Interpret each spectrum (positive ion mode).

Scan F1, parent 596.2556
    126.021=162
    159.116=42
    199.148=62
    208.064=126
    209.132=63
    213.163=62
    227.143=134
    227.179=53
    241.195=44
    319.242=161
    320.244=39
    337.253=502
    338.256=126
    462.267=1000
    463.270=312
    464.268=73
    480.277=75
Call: Tentatively 3-Sulfocholyltaurine, CC(CCC(=O)NCCS(=O)(=O)O)C1CCC2C3C(O)CC4CC(OS(=O)(=O)O)CCC4(C)C3CC(O)C12C or a related isomer (C26H45NO10S2, [M+H]+). Estimated probability 0.53. Observed at 3.9 min.
Peak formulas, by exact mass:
  126.021 = C2H8NO3S+
  159.116 = C12H15+
  199.148 = C15H19+
  208.064 = C7H14NO4S+
  209.132 = C16H17+
  213.163 = C16H21+
  227.143 = C16H19O+
  227.179 = C17H23+
  241.195 = C18H25+
  319.242 = C24H31+
  337.253 = C24H33O+
  464.268 = C22H42NO7S+ (loss of C4H4O3S)
  480.277 = C22H42NO10+ (loss of C4H4S2)
Possible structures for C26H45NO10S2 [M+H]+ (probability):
  3-Sulfocholyltaurine, CC(CCC(=O)NCCS(=O)(=O)O)C1CCC2C3C(O)CC4CC(OS(=O)(=O)O)CCC4(C)C3CC(O)C12C 0.40
  CC(CCC(=O)NCCS(=O)(=O)O)C1CCC2C3C(OS(=O)(=O)O)CC4CC(O)CCC4(C)C3CC(O)C12C 0.13
  CC(CCC(=O)NCCS(=O)(=O)O)C1CCC2C3C(OS(=O)(=O)O)C(O)C4CC(O)CCC4(C)C3CCC12C 0.06
  not listed 0.41

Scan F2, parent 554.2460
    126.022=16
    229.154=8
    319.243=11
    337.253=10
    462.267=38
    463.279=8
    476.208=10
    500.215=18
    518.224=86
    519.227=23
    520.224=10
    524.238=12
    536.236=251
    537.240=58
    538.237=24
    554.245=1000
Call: Mass differences fit 2 H2O to 518.224. Ranked ion formulas (unconfirmed): C30H34F2N3O5+ (score 0.17, explains 78%). Observed at 3.9 min.

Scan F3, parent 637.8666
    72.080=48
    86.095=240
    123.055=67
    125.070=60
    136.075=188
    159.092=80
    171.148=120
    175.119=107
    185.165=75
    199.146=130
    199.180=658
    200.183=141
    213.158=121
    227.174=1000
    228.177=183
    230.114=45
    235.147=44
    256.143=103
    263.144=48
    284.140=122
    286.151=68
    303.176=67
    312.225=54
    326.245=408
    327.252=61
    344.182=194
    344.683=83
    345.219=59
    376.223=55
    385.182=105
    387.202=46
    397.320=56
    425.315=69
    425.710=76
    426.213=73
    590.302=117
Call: Low-mass fragments fit 136.075 C8H10NO+, 123.055 C6H7N2O+. Often a marker: 136.075 (tyrosine immonium); isomers are possible. Observed at 4.0 min.

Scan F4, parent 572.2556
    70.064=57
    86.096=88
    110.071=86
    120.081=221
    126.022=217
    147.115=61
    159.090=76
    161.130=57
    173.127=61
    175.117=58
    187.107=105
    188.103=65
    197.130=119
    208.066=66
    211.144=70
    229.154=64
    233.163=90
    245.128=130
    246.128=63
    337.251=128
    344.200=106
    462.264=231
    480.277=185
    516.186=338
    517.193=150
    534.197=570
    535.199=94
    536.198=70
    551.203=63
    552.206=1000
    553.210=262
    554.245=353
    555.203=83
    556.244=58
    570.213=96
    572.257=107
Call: Mass differences fit H2O to 554.245. Low-mass fragments fit 110.071 C5H8N3+, 86.096 C5H12N+, 70.064 C4H8N+. Observed at 4.0 min.

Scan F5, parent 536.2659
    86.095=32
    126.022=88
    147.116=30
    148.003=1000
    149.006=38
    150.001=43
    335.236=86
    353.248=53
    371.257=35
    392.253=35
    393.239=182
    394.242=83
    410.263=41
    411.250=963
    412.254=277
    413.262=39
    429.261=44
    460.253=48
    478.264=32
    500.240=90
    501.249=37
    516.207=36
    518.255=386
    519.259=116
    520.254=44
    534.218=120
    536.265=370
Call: Tentatively CC(CCC(=O)NCCS(=O)(=O)O)C1CCC2C3C(O)CC4CC(O)CCC4(C)C3CC(=O)C12C or a related isomer (C26H43NO7S, [M+Na]+). Estimated probability 0.61. Observed at 4.1 min.
Peak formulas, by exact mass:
  126.022 = C2H8NO3S+
  411.250 = C24H36NaO4+ (loss of C2H7NO3S)
  518.255 = C26H41NNaO6S+ (loss of H2O)
  536.265 = precursor

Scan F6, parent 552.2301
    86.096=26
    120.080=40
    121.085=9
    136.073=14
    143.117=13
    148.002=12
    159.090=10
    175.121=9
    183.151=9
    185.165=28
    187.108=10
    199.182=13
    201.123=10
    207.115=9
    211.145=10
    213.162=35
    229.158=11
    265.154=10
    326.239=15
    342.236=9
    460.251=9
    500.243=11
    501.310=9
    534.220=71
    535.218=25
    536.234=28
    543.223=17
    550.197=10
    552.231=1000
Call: Best ion formula, uncertain: C24H34N5O10+. The call may need more than this one scan. Estimated probability 0.68. Observed at 4.1 min.
Peak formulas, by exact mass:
  86.096 = C5H12N+
  143.117 = C7H15N2O+
  185.165 = C10H21N2O+
  187.108 = C8H15N2O3+
  201.123 = C9H17N2O3+
  229.158 = C16H21O+
  265.154 = C14H21N2O3+
  534.220 = C24H32N5O9+ (loss of H2O)
  552.231 = precursor
Possible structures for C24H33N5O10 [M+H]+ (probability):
  CC(NC(=O)C(N)CC(=O)O)C(=O)NC(Cc1ccc(O)cc1)C(=O)N1CCCC1C(=O)NC(CO)C(=O)O 0.34
  not listed 0.66

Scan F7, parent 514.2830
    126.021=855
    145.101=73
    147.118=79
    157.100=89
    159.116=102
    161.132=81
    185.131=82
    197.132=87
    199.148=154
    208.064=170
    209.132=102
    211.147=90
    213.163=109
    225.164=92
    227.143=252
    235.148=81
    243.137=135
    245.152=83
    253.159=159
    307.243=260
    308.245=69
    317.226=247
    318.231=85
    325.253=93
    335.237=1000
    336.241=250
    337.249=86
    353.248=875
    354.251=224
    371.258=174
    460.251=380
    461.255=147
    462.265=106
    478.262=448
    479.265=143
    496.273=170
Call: Tentatively 7-oxo-taurodeoxycholate, CC(CCC(=O)NCCS(=O)(=O)O)C1CCC2C3C(=O)CC4CC(O)CCC4(C)C3CC(O)C12C (C26H43NO7S, [M+H]+). Estimated probability 0.70. Observed at 4.1 min.
Peak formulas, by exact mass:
  126.021 = C2H8NO3S+
  145.101 = C11H13+
  157.100 = C12H13+
  159.116 = C12H15+
  161.132 = C12H17+
  185.131 = C14H17+
  197.132 = C15H17+
  199.148 = C15H19+
  208.064 = C7H14NO4S+
  209.132 = C16H17+
  211.147 = C16H19+
  213.163 = C16H21+
  225.164 = C17H21+
  227.143 = C16H19O+
  235.148 = C18H19+
  243.137 = C16H19O2+
  245.152 = C16H21O2+
  253.159 = C18H21O+
  317.226 = C24H29+ (loss of C2H15NO7S)
  325.253 = C23H33O+ (loss of C3H11NO6S)
  335.237 = C24H31O+ (loss of C2H13NO6S)
  353.248 = C24H33O2+ (loss of C2H11NO5S)
  371.258 = C24H35O3+ (loss of C2H9NO4S)
  460.251 = C26H38NO4S+ (loss of 3 H2O)
  478.262 = C26H40NO5S+ (loss of 2 H2O)
  496.273 = C26H42NO6S+ (loss of H2O)
Possible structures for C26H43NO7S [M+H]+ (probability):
  7-oxo-taurodeoxycholate, CC(CCC(=O)NCCS(=O)(=O)O)C1CCC2C3C(=O)CC4CC(O)CCC4(C)C3CC(O)C12C 0.70
  not listed 0.30

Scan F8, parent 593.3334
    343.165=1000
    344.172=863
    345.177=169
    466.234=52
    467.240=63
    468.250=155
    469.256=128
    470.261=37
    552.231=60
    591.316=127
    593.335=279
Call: Likely formula C33H44N4O6 ([M+H]+, ion C33H45N4O6+). Estimated probability 0.87. Observed at 4.2 min.
Peak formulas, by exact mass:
  343.165 = C19H23N2O4+
  344.172 = C19H24N2O4+•
  469.256 = C28H37O6+ (loss of C5H8N4)
  593.335 = precursor
Possible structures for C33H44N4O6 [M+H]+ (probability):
  CCC1=C(C)C(=O)NC1CC1=NC(=Cc2[nH]c(CC3NC(=O)C(CC)C3C)c(C)c2CCC(=O)O)C(CCC(=O)O)=C1C (in silico) 0.12
  CCC=C(C)C(Cc1[nH]c(C=C2N=C(CC3NC(=O)C(C)=C3CC)C(C)=C2CCC(=O)O)c(CCC(=O)O)c1C)NC=O 0.04
  not listed 0.84

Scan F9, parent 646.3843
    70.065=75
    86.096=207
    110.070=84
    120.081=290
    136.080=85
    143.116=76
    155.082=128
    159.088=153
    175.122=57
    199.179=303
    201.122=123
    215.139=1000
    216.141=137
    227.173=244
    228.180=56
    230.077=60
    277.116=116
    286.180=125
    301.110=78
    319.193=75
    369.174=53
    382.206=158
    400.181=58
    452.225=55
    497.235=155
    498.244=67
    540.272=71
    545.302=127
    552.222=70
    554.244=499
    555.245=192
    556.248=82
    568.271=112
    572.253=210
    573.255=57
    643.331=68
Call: Low-mass fragments fit 86.096 C5H12N+, 70.065 C4H8N+. Often a marker: 86.096 (leucine or isoleucine immonium); isomers are possible. Observed at 4.2 min.

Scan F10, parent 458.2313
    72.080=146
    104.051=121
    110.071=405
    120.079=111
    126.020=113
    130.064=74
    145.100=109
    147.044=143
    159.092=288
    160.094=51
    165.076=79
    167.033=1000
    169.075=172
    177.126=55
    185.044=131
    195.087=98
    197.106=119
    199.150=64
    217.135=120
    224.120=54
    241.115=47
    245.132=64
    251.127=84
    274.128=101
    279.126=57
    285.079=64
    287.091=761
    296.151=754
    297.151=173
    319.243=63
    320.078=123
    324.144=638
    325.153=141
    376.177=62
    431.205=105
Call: Low-mass fragments fit 145.100 C11H13+, 130.064 C9H8N+, 110.071 C5H8N3+, 72.080 C4H10N+. Often a marker: 110.071 (histidine immonium); isomers are possible. Observed at 4.3 min.

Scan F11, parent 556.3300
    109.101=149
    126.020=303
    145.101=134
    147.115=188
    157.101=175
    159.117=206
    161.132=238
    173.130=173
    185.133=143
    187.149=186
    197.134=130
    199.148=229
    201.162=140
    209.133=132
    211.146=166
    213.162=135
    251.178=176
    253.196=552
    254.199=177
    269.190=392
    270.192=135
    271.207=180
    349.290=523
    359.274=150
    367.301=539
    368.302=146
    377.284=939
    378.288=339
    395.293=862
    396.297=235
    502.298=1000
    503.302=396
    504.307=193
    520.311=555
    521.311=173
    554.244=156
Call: Likely formula C29H49NO7S ([M+H]+, ion C29H50NO7S+). Likely class: Steroids and steroid derivatives. Estimated probability 0.86. Observed at 4.6 min.
Peak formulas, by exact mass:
  109.101 = C8H13+
  145.101 = C11H13+
  157.101 = C12H13+
  159.117 = C12H15+
  161.132 = C12H17+
  199.148 = C15H19+
  213.162 = C16H21+
  251.178 = C19H23+
  349.290 = C23H41S+
  359.274 = C24H39S+ (loss of C5H11NO7)
  367.301 = C23H43OS+ (loss of C6H7NO6)
  395.293 = C27H39O2+ (loss of C2H11NO5S)
  502.298 = C29H44NO4S+ (loss of 3 H2O)
Possible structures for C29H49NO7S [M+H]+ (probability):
  CC(=CCCC(C)C1CCC2C3C(O)C(O)C4CC(O)CCC4(C)C3CCC12C)C(=O)NCCS(=O)(=O)O (in silico) 0.07
  CC(CCCC(C)C1CCC2C3C(=O)CC4CC(O)CCC4(C)C3CC(O)C12C)C(=O)NCCS(=O)(=O)O (in silico) 0.03
  not listed 0.90

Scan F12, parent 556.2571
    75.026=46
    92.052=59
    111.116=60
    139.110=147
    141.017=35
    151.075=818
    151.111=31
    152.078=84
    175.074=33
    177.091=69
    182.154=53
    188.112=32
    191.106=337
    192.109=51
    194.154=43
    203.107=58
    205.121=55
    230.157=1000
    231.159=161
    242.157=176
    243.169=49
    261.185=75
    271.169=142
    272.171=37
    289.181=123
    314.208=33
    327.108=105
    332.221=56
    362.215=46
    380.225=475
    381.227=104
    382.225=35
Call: Likely formula C27H41NO9S ([M+H]+, ion C27H42NO9S+). Estimated probability 0.89. Observed at 4.7 min.
Peak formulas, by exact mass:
  75.026 = C3H7S+
  92.052 = C3H10NS+
  111.116 = C8H15+
  139.110 = C9H15O+
  151.075 = C9H11O2+
  177.091 = C11H13O2+
  182.154 = C11H20NO+
  191.106 = C12H15O2+
  194.154 = C12H20NO+
  203.107 = C13H15O2+
  205.121 = C13H17O2+
  230.157 = C12H24NOS+
  242.157 = C13H24NOS+
  261.185 = C17H25O2+
  271.169 = C18H23O2+
  289.181 = C21H23N+•
  327.108 = C12H23O8S+
  332.221 = C20H30NO3+
  362.215 = C17H32NO7+ (loss of C10H10O2S)
  380.225 = C21H34NO3S+ (loss of C6H8O6)
Possible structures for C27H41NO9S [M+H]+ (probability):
  CSCCNC(=O)C(C)CCCC1(C)CCc2cc(OC3OC(C(=O)O)C(O)C(O)C3O)c(C)c(C)c2O1 (in silico) 0.17
  not listed 0.83

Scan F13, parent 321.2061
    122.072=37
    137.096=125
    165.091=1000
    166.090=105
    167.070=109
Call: Tentatively 5'-Carboxy-alpha-chromanol, Cc1c(C)c2c(c(C)c1O)CCC(C)(CCCC(C)C(=O)O)O2 (C19H28O4, [M+H]+). Estimated probability 0.62. Observed at 4.7 min.
Peak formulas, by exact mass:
  137.096 = C9H13O+ (loss of C10H16O3)
  165.091 = C10H13O2+ (loss of C9H16O2)
  167.070 = C9H11O3+ (loss of C10H18O)
Possible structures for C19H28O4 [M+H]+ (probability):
  5'-Carboxy-alpha-chromanol, Cc1c(C)c2c(c(C)c1O)CCC(C)(CCCC(C)C(=O)O)O2 0.62
  Cc1c(C)c2c(c(C)c1O)CCC(C)(CCC(=O)OC(C)C)O2 0.05
  not listed 0.33

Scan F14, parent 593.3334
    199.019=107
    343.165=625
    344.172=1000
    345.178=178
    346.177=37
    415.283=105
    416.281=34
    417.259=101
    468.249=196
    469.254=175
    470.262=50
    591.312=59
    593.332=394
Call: Likely formula C33H44N4O6 ([M+H]+, ion C33H45N4O6+). Estimated probability 0.71. Observed at 4.7 min.
Peak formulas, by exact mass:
  343.165 = C19H23N2O4+
  344.172 = C19H24N2O4+•
  417.259 = C23H35N3O4+•
  469.254 = C26H35N3O5+•
  470.262 = C26H36N3O5+ (loss of C7H9NO)
  593.332 = precursor
Possible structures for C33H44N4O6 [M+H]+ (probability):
  CCC1=C(C)C(Cc2[nH]c(C=C3N=C(CC4NC(=O)C(C)C4CC)C(C)=C3CCC(=O)O)c(CCC(=O)O)c2C)NC1=O (in silico) 0.16
  not listed 0.84

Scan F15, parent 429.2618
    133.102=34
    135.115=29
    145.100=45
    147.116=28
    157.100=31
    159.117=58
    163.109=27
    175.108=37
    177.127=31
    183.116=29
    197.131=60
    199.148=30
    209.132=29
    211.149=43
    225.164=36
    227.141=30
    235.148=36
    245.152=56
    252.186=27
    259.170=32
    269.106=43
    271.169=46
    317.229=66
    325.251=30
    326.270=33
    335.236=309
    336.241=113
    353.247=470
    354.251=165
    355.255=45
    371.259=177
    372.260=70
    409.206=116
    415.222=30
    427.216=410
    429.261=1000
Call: Tentatively 7-Ketodeoxycholic acid, CC(CCC(=O)O)C1CCC2C3C(=O)CC4CC(O)CCC4(C)C3CC(O)C12C (C24H38O5, [M+Na]+). Estimated probability 0.55. Observed at 4.9 min.
Peak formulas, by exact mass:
  133.102 = C10H13+
  135.115 = C10H15+
  147.116 = C11H15+
  157.100 = C12H13+
  159.117 = C12H15+
  163.109 = C9H16NaO+
  177.127 = C12H17O+
  183.116 = C14H15+
  197.131 = C15H17+
  199.148 = C15H19+
  209.132 = C16H17+
  225.164 = C17H21+
  227.141 = C14H20NaO+
  235.148 = C18H19+ (loss of C6H19NaO5)
  245.152 = C16H21O2+ (loss of C8H17NaO3)
  271.169 = C18H23O2+ (loss of C6H15NaO3)
  325.251 = C23H33O+ (loss of CH5NaO4)
  335.236 = C24H31O+ (loss of H7NaO4)
  353.247 = C24H33O2+ (loss of H5NaO3)
  429.261 = precursor
Possible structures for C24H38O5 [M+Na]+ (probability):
  7-Ketodeoxycholic acid, CC(CCC(=O)O)C1CCC2C3C(=O)CC4CC(O)CCC4(C)C3CC(O)C12C 0.55
  CC(CCC(=O)O)C1CCC2C3C(=O)C(O)C4CC(O)CCC4(C)C3CCC12C 0.07
  CC(CCC(=O)O)C1CCC2C3C(=O)CC4CC(O)CCC4(C)C3C(O)CC12C 0.06
  not listed 0.32

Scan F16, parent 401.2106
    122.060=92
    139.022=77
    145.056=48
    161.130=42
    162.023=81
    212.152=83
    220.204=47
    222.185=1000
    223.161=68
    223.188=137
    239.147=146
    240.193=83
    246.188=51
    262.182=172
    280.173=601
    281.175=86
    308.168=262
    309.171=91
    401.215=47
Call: Likely formula C19H32N2O5S ([M+H]+, ion C19H33N2O5S+). A better scan would help confirm this. Estimated probability 0.75. Observed at 5.0 min.
Peak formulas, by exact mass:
  122.060 = C7H8NO+
  139.022 = C7H7OS+
  220.204 = C15H26N+ (loss of C4H7NO5S)
  222.185 = C14H24NO+ (loss of C5H9NO4S)
  246.188 = C13H28NOS+ (loss of C6H5NO4)
  262.182 = C13H28NO2S+ (loss of C6H5NO3)
  308.168 = C17H26NO2S+ (loss of C2H7NO3)

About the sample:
Sample origin: Mus musculus
Mass spectrometer: impact
Preparation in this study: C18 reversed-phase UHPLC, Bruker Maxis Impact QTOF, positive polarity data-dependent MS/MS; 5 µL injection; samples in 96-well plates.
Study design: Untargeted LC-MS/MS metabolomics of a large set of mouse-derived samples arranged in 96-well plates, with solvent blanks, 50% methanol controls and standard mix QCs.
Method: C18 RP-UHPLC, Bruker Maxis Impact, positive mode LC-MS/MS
Keywords: GNPS, Metabolomics, mus musculus
